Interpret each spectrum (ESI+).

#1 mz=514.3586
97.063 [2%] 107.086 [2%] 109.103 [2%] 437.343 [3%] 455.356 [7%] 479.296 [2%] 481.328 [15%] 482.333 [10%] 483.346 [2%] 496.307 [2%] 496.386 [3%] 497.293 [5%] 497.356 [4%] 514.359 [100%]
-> Neutral losses: CH4O to 482.333. Fragments with one fitting formula: 107.086 C8H11+. RT 5.6 min.

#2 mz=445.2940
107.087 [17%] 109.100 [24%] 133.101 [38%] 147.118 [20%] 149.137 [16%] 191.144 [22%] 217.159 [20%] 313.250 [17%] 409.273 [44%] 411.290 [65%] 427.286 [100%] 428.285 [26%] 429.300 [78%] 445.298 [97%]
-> Neutral losses: 2 H2O to 409.273, C5H8O4 to 313.250. Ion formula C27H41O5+; adduct and structure open. RT 5.6 min.

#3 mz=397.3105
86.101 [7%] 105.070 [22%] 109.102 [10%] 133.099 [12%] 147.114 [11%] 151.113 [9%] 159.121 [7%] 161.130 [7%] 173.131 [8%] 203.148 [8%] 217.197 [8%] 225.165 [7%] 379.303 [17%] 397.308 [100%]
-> Ion formula C27H41O2+; adduct and structure open. RT 5.6 min.

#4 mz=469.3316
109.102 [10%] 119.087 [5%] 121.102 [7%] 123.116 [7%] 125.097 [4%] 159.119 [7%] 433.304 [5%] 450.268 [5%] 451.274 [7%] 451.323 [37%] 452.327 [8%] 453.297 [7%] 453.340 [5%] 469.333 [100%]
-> Tentative composition C30H45O4+. RT 5.7 min.

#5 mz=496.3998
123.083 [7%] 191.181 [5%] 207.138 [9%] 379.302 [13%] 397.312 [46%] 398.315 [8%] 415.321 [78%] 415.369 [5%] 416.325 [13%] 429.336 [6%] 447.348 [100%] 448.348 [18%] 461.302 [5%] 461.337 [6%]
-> Ion C29H54NO5+, likely [M+NH4]+ of C29H50O5; structure open. RT 5.7 min.

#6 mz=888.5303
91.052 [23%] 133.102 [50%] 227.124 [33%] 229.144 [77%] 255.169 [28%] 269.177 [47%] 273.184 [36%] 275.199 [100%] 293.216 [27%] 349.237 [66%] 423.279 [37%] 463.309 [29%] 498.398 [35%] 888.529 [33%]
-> Unknown. RT 5.7 min.

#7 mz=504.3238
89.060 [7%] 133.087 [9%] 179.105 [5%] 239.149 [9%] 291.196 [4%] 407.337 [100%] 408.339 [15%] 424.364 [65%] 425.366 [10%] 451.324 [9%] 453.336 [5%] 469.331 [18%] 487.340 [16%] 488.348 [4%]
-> [M+NH4]+ of C22H46O9S; a weak lead is C12-alkyl-5-ethoxy-sulfate, CCCCCCCCCCCCOCCOCCOCCOCCOCCOS(=O)(=O)O or something close to it. RT 5.7 min.

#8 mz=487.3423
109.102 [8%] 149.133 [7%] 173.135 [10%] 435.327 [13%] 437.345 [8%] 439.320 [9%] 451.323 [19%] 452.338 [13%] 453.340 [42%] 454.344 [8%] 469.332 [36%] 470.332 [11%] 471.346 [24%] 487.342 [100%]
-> Neutral losses: H2O to 469.332. Ion formula C30H47O5+; adduct and structure open. RT 5.7 min.

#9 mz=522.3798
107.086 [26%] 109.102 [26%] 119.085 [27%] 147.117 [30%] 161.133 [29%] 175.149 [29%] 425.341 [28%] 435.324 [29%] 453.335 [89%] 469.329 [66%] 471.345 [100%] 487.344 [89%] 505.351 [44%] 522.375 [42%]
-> Neutral losses: NH3 to 505.351, H2O + NH3 to 487.344. Assigned ions: 505.351 C30H49O6+, 487.344 C30H47O5+, 469.329 C30H45O4+, 425.341 C29H45O2+, 119.085 C9H11+, 109.102 C8H13+. Ion formula C30H52NO6+; adduct and structure open. RT 5.8 min.

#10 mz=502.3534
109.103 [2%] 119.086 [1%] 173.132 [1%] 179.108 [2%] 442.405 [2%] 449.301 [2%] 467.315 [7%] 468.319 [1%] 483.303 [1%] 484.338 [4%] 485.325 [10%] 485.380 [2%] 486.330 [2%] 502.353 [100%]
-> Neutral losses: NH3 to 485.325, H2O + NH3 to 467.315. Peaks explained: 485.325 C30H45O5+, 467.315 C30H43O4+, 119.086 C9H11+. Tentative composition C30H48NO5+. RT 5.8 min.

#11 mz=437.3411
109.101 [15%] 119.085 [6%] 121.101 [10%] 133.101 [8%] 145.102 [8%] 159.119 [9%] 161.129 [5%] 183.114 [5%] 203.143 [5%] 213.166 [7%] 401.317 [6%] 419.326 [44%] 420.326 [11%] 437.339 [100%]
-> Fragment formulas: 203.143 C14H19O+, 145.102 C11H13+, 119.085 C9H11+, 109.101 C8H13+. Tentative composition C30H45O2+. RT 5.8 min.

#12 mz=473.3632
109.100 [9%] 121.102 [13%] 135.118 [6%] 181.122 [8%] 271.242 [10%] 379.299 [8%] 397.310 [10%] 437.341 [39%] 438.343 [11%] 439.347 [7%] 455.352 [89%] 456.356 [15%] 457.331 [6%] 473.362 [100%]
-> Neutral losses: H2O to 455.352, 2 H2O to 437.341. Ion formula C30H49O4+; adduct and structure open. This scan alone may not settle the call. RT 5.8 min.

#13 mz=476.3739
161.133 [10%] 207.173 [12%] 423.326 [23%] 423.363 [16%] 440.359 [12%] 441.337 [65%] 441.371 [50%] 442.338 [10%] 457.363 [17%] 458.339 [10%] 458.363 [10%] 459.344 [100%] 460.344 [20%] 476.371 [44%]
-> Neutral losses: H2O + NH3 to 441.337. Tentative composition C29H50NO4+. This ion alone may not settle the call. RT 5.9 min.

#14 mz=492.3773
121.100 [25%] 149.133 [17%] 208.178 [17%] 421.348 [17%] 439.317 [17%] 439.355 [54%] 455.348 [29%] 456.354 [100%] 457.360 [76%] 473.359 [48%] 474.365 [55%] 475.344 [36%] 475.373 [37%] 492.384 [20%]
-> Neutral losses: H2O to 474.365, 2 H2O to 456.354. Tentative composition C30H51O5+. The selected precursor is its M+1 isotope peak. RT 5.9 min.

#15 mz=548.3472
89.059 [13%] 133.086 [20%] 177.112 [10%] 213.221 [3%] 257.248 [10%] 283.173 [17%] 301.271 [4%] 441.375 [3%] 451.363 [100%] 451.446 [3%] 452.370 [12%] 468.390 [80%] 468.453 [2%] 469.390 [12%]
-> Neutral losses: SO3 to 468.390. [M+NH4]+ of C24H50O10S; a weak lead is CCCCCCCCCCCCOCCOCCOCCOCCOCCOCCOS(=O)(=O)O or something close to it. RT 5.9 min.
Ranked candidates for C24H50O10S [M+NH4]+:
  CCCCCCCCCCCCOCCOCCOCCOCCOCCOCCOS(=O)(=O)O: 64%
  none of these: 36%

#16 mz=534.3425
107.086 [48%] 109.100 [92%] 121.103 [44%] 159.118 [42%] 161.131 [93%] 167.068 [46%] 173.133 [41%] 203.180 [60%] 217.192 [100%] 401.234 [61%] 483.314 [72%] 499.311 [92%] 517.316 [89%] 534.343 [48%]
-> Neutral losses: NH3 to 517.316. Tentative composition C30H48NO7+. RT 5.9 min.

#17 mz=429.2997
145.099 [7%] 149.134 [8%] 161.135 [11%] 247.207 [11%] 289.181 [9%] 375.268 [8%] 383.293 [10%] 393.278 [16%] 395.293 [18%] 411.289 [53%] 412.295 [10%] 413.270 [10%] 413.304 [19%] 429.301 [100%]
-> Neutral losses: H2O to 411.289, 2 H2O to 393.278, CH2O2 to 383.293, 3 H2O to 375.268. Ion formula C27H41O4+; adduct and structure open. RT 5.9 min.

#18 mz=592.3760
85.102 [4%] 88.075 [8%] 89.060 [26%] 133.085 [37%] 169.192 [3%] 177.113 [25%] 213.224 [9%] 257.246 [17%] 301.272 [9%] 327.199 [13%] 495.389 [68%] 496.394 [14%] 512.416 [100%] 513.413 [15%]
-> Tentative composition C26H58NO11S+. RT 6.0 min.

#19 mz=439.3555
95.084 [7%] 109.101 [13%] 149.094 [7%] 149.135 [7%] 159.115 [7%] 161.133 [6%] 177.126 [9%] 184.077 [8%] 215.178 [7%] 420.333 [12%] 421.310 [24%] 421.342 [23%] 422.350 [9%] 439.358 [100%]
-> Fragments with one fitting formula: 109.101 C8H13+. RT 6.0 min.

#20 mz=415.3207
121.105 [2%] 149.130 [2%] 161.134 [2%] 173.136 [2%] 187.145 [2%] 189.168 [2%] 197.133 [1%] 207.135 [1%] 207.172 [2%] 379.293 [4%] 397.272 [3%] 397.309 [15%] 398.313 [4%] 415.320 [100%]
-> Neutral losses: H2O to 397.309. Ion formula C27H43O3+; adduct and structure open. This scan alone may not settle the call. RT 6.1 min.

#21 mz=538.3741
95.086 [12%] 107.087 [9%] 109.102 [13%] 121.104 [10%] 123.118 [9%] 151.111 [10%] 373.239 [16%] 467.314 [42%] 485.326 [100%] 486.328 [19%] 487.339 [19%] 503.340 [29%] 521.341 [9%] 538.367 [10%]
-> Ion C30H52NO7+, likely [M+NH4]+ of C30H48O7; structure open. RT 6.1 min.

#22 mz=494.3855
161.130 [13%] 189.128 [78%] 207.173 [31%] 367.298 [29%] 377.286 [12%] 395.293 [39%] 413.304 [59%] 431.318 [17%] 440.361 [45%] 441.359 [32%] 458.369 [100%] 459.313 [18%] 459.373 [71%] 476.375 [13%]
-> Neutral losses: H2O to 476.375. Fragments: 413.304 C27H41O3+, 395.293 C27H39O2+, 189.128 C13H17O+. Tentative composition C29H52NO5+. RT 6.1 min.

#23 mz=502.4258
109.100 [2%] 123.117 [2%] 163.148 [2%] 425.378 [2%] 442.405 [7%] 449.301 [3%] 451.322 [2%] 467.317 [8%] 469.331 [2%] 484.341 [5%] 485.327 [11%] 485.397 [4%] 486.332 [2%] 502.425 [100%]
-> Neutral losses: NH3 to 485.397, C2H4O2 to 442.405. Fragments with one fitting formula: 109.100 C8H13+. RT 6.2 min.

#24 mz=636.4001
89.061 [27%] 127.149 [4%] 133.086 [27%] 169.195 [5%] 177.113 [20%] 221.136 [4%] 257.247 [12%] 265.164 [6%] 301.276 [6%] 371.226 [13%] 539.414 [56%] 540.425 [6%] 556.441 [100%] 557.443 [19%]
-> Neutral losses: SO3 to 556.441. Peaks explained: 539.414 C28H59O9+, 371.226 C16H35O9+, 265.164 C12H25O6+, 257.247 C16H33O2+, 177.113 C8H17O4+, 169.195 C12H25+. Tentative composition C28H62NO12S+. RT 6.2 min.

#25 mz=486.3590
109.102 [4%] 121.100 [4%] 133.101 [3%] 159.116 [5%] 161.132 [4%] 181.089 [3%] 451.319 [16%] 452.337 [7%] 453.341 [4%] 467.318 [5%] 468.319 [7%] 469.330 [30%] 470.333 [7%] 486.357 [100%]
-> Neutral losses: NH3 to 469.330. Tentative composition C30H48NO4+. RT 6.2 min.
Ranked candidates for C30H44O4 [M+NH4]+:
  C=C(C)C1CCC2C(=CC3C(=C)C(C(C)CCC=C(C)C(=O)O)CCC32C)C1(C)CCC(=O)O: 20%
  none of these: 80%

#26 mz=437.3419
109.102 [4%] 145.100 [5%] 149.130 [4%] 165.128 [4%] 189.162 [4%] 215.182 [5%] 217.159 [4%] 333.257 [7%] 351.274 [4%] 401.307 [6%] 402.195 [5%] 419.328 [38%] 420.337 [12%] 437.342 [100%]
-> Fragments: 333.257 C25H33+, 217.159 C15H21O+, 145.100 C11H13+, 109.102 C8H13+. Tentative composition C30H45O2+. RT 6.2 min.

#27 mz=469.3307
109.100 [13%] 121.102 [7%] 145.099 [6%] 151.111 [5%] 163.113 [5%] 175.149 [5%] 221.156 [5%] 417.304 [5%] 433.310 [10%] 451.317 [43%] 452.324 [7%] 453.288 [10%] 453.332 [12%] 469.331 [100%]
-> Neutral losses: 2 H2O to 433.310. Main product ions: 433.310 C30H41O2+, 151.111 C10H15O+. Tentative composition C30H45O4+. RT 6.2 min.

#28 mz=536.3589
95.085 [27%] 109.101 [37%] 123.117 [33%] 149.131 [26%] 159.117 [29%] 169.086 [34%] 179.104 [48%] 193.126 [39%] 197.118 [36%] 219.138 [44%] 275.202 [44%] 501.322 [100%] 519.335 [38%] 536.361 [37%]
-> Neutral losses: H2O + NH3 to 501.322. Fragment formulas: 501.322 C30H45O6+, 275.202 C18H27O2+, 219.138 C14H19O2+, 169.086 C9H13O3+, 159.117 C12H15+, 109.101 C8H13+. Tentative composition C30H50NO7+. RT 6.2 min.

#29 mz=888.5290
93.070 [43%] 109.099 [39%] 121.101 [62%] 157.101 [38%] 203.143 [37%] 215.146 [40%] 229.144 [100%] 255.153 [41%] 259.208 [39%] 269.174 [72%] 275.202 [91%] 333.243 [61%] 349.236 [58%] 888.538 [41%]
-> Fragments with one fitting formula: 157.101 C12H13+, 93.070 C7H9+. RT 6.2 min.

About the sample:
Source given for the study: eudicotyledons
Acquired on: Maxis II q-TOF
Preparation in this study: Plant extracts analysed on a Maxis II q-TOF with MS2 acquisition; solvent blanks and pooled QC injections interspersed.
Title: Various plant parts
Accession: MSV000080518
